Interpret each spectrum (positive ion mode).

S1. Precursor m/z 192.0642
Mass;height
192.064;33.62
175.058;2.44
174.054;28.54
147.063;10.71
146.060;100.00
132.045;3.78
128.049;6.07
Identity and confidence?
[M+H]+ of C10H9NO3, probably (2-oxo-2,3-dihydro-1H-indol-3-yl)acetic acid, O=C(O)CC1C(O)=Nc2ccccc21. Confidence 0.78. It comes off at 2.5 min.
Possible structures for C10H9NO3 [M+H]+ (probability): (2-oxo-2,3-dihydro-1H-indol-3-yl)acetic acid, O=C(O)CC1C(O)=Nc2ccccc21, p=78% | 4-hydroxy-1,2-dihydroquinoline-2-carboxylic acid, O=C(O)C1C=C(O)c2ccccc2N1, p=3% | other, p=19%
Peak assignments: 128.049 C9H6N+ (loss of CH2O2 + H2O) | 146.060 C9H8NO+ (loss of CH2O2) | 174.054 C10H8NO2+ (loss of H2O) | 192.064 precursor

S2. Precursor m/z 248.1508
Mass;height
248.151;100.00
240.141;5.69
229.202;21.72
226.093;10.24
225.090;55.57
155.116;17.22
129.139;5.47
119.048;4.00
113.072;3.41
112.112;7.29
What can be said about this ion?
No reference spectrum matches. No formula scored well. Fragments with one fitting formula: 129.139 C7H17N2+, 113.072 C5H9N2O+, 112.112 C7H14N+. It comes off at 2.5 min.

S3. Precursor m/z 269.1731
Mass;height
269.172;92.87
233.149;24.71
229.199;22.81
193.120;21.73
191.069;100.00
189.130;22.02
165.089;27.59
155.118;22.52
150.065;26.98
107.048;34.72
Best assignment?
C15H25O4+; most likely C15H24O4 as [M+H]+. No structure assigned. Much of the strong signal is not assigned to this ion. It comes off at 2.5 min.

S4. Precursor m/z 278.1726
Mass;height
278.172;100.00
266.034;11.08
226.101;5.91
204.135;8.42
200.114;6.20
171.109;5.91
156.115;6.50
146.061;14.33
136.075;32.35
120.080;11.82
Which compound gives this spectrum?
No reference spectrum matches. Candidate ion formulas, none certain: C16H24NO3+, score 0.19. It comes off at 2.5 min.

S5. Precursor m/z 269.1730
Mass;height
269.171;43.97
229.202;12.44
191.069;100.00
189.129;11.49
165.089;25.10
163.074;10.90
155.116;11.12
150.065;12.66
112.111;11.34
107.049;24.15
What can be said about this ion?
Tentative composition C15H25O4+. A better scan would help confirm this. Much of the strong signal is not assigned to this ion. It comes off at 2.5 min.

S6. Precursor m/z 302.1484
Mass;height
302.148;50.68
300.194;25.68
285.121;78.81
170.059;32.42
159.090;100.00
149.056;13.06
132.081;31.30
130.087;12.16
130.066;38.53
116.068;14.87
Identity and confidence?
Tentatively trp-pro, NC(Cc1c[nH]c2ccccc12)C(=O)N1CCCC1C(=O)O or a related isomer (C16H19N3O3, [M+H]+). Confidence 0.58. It comes off at 2.5 min.
Possible structures for C16H19N3O3 [M+H]+ (probability): trp-pro, NC(Cc1c[nH]c2ccccc12)C(=O)N1CCCC1C(=O)O, p=43% | other, p=57%
Peak assignments: 130.066 C9H8N+ | 130.087 C6H12NO2+ | 132.081 C9H10N+ | 159.090 C10H11N2+ | 170.059 C11H8NO+ | 285.121 C16H17N2O3+ (loss of NH3) | 302.148 precursor

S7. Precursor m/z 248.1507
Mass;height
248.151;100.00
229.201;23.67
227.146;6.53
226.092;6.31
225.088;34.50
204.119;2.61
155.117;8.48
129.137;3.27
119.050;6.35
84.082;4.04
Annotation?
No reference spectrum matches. No formula scored well. Fragments with one fitting formula: 129.137 C7H17N2+, 84.082 C5H10N+. It comes off at 2.6 min.

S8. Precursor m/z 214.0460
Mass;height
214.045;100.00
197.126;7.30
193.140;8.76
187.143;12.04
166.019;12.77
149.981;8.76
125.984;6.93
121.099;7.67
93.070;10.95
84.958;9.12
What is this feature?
Tentative composition C10H9NNaO3+. This ion alone may not settle the call. It comes off at 2.6 min.

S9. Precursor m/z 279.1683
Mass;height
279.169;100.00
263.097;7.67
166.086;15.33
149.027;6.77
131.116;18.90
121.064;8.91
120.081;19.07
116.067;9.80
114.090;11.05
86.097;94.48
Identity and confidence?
C15H23N2O3+; most likely C15H22N2O3 as [M+H]+. No structure assigned. Likely class: Carboxylic acids and derivatives. Confidence 0.83. It comes off at 2.6 min.
Possible structures for C15H22N2O3 [M+H]+ (probability): H-Ile-Phe, CCC(C)C(N)C(=O)NC(Cc1ccccc1)C(=O)O, p=7% | H-Leu-Phe-OH, CC(C)CC(N)C(=O)NC(Cc1ccccc1)C(=O)O, p=7% | other, p=86%
Peak assignments: 86.097 C5H12N+ | 114.090 C6H12NO+ | 120.081 C8H10N+ | 121.064 C8H9O+ | 131.116 C6H15N2O+ | 166.086 C9H12NO2+ | 279.169 precursor

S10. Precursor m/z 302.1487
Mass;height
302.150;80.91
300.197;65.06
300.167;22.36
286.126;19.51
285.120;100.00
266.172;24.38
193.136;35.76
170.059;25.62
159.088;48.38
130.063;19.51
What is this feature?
Tentative composition C16H20N3O3+. It comes off at 2.6 min.

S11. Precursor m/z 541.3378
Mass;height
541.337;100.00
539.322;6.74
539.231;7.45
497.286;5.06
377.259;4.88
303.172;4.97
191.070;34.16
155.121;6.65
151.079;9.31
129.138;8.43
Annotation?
C30H45N4O5+; most likely C30H44N4O5 as [M+H]+. No structure assigned. A better scan would help confirm this. Confidence 0.89. It comes off at 2.6 min.
Peak assignments: 129.138 C7H17N2+ | 191.070 C11H11O3+ | 377.259 C25H33N2O+ | 541.337 precursor

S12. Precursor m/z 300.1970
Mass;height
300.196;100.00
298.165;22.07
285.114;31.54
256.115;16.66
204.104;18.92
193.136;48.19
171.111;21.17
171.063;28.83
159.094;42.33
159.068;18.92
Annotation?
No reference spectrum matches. No formula scored well. It comes off at 2.6 min.

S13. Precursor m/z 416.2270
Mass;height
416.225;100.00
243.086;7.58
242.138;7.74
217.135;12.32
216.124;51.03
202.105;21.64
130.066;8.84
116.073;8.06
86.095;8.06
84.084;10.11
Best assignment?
Composition C20H34NO8+; not identified further. A better scan would help confirm this. It comes off at 2.6 min.

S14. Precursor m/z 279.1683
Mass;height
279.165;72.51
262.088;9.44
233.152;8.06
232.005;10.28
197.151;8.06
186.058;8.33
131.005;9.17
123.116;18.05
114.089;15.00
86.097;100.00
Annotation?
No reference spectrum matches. Candidate ion formulas, none certain: C15H23N2O3+, score 0.24. Fragments with one fitting formula: 86.097 C5H12N+. Commonly read as 86.097 (leucine or isoleucine immonium), though other structures fit. It comes off at 2.6 min.

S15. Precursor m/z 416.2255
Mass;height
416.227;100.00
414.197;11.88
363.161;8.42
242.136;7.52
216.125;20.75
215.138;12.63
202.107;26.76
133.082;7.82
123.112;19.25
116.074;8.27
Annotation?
Composition C20H34NO8+; not identified further. A better scan would help confirm this. It comes off at 2.6 min.

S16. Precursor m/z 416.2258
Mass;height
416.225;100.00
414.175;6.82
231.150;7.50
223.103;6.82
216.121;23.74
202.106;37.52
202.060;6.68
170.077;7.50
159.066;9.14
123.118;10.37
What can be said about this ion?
Composition C20H34NO8+; not identified further. A better scan would help confirm this. It comes off at 2.6 min.

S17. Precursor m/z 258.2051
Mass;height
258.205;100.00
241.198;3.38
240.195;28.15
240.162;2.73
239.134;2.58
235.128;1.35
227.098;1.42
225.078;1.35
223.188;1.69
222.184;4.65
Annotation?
C14H28NO3+; most likely C14H27NO3 as [M+H]+. No structure assigned. Confidence 0.83. It comes off at 2.7 min.
Peak assignments: 222.184 C14H24NO+ (loss of 2 H2O) | 240.195 C14H26NO2+ (loss of H2O) | 258.205 precursor

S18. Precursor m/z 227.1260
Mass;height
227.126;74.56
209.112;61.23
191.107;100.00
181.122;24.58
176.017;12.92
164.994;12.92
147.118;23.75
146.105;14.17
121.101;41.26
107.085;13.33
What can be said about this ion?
C12H19O4+; most likely C12H18O4 as [M+H]+. No structure assigned. Confidence 0.79. It comes off at 2.7 min.
Peak assignments: 107.085 C8H11+ | 121.101 C9H13+ | 147.118 C11H15+ (loss of CH4O4) | 181.122 C11H17O2+ (loss of CH2O2) | 191.107 C12H15O2+ (loss of 2 H2O) | 227.126 precursor

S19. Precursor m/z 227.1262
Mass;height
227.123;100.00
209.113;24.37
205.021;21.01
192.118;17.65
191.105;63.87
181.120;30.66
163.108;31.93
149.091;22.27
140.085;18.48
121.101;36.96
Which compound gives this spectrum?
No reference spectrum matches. No formula scored well. Losses from the precursor: 2 H2O to 191.105, CH2O2 to 181.120. Fragments with one fitting formula: 121.101 C9H13+. It comes off at 2.7 min.

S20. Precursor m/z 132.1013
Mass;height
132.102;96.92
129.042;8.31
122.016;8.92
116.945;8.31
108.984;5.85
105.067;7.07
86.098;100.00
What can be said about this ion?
Composition C6H14NO2+; not identified further. It comes off at 2.7 min.

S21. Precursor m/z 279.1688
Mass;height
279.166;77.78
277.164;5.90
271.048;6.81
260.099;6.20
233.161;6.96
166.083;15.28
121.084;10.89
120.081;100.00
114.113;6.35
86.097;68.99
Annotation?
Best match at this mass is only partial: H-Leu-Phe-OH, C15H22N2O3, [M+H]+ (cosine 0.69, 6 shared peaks). Candidate ion formulas, none certain: C15H23N2O3+, score 0.68. If right, neutral C15H22N2O3, [M+H]+. Assuming C15H23N2O3+: main product ions: 120.081 C8H10N+, 86.097 C5H12N+. It comes off at 2.7 min.

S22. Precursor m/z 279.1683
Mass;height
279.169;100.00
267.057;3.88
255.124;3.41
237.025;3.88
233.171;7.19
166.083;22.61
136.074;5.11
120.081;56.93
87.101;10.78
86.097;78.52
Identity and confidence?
Likely H-Ile-Phe, CCC(C)C(N)C(=O)NC(Cc1ccccc1)C(=O)O or a close isomer (C15H22N2O3, [M+H]+). Confidence 0.70. It comes off at 2.7 min.
Possible structures for C15H22N2O3 [M+H]+ (probability): H-Ile-Phe, CCC(C)C(N)C(=O)NC(Cc1ccccc1)C(=O)O, p=33% | H-Leu-Phe-OH, CC(C)CC(N)C(=O)NC(Cc1ccccc1)C(=O)O, p=22% | other, p=45%
Peak assignments: 86.097 C5H12N+ | 120.081 C8H10N+ | 136.074 C8H10NO+ | 279.169 precursor

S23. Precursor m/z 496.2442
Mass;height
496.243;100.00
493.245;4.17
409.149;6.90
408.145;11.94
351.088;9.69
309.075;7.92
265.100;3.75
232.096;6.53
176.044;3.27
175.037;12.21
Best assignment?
Tentative composition C25H35N3NaO6+. This ion alone may not settle the call. Confidence 0.58. It comes off at 2.8 min.
Peak assignments: 232.096 C13H14NO3+ | 309.075 C16H14NaO5+ | 496.243 precursor

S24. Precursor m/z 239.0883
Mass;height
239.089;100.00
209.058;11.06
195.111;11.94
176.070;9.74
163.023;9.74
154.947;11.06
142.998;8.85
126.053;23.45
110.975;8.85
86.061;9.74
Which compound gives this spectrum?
Tentative composition C10H16NaO5+. This ion alone may not settle the call. It comes off at 2.9 min.

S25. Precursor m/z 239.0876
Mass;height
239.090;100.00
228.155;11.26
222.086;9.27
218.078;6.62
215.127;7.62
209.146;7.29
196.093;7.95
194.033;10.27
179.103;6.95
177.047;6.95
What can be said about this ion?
Tentative composition C10H16NaO5+. This ion alone may not settle the call. It comes off at 2.9 min.

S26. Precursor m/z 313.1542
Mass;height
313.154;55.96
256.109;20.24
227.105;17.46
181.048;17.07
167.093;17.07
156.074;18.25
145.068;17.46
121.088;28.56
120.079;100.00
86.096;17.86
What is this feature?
Tentative composition C18H21N2O3+. It comes off at 2.9 min.

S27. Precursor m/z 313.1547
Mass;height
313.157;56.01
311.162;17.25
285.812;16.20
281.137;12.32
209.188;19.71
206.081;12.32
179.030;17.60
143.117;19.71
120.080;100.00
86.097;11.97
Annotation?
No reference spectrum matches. Candidate ion formulas, none certain: C18H21N2O3+, score 0.18. Fragments with one fitting formula: 86.097 C5H12N+. It comes off at 2.9 min.

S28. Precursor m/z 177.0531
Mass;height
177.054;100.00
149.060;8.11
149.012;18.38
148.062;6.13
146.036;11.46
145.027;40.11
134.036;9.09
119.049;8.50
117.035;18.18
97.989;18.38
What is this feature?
C10H9O3+; most likely C10H8O3 as [M+H]+. No structure assigned. It comes off at 2.9 min.

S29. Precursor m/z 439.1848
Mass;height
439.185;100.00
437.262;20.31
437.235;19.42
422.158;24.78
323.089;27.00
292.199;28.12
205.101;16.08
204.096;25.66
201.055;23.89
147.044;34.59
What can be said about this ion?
Tentative composition C24H27N2O6+. A better scan would help confirm this. It comes off at 3.0 min.

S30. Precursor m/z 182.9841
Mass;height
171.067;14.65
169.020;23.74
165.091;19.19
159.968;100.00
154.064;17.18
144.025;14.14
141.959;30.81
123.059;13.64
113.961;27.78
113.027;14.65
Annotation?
Reads as inorganic or metal-containing ion. A better scan would help confirm this. Confidence 0.78. It comes off at 3.0 min.

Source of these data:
Species: Mus musculus
Instrument: maXis
Preparation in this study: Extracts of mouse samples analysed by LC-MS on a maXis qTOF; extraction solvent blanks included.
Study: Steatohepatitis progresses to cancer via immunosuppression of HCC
